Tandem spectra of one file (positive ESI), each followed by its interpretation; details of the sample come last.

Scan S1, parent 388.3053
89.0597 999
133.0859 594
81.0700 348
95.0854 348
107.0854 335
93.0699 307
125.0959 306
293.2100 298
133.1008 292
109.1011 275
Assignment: Ion C21H42NO5+, likely [M+NH4]+ of C21H38O5; structure open. tR 227 s.
Peaks: 293.2100 C18H29O3+ loss of C3H13NO2; 133.1008 C10H13+; 125.0959 C8H13O+; 109.1011 C8H13+; 107.0854 C8H11+; 95.0854 C7H11+; 93.0699 C7H9+; 81.0700 C6H9+

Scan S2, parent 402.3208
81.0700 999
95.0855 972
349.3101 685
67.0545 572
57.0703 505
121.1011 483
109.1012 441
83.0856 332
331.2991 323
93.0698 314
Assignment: Ion C22H44NO5+, likely [M+NH4]+ of C22H40O5; structure open. A better scan would help confirm this. tR 232 s.
Peaks: 121.1011 C9H13+; 109.1012 C8H13+; 95.0855 C7H11+; 93.0698 C7H9+; 83.0856 C6H11+; 81.0700 C6H9+; 67.0545 C5H7+; 57.0703 C4H9+

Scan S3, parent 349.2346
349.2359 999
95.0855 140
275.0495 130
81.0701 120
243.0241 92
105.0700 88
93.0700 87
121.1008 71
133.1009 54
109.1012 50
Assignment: Tentative composition C19H34NaO4+. tR 226 s.
Peaks: 349.2359 C19H34NaO4+ precursor; 133.1009 C10H13+; 121.1008 C9H13+; 109.1012 C8H13+; 105.0700 C8H9+; 95.0855 C7H11+; 93.0700 C7H9+; 81.0701 C6H9+

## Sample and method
Source given for the study: environmental samples
Mass spectrometer: Q Exactive
Preparation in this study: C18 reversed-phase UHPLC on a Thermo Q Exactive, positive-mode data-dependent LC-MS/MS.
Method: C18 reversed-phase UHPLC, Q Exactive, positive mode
Study: EMP 500 Metabolomics
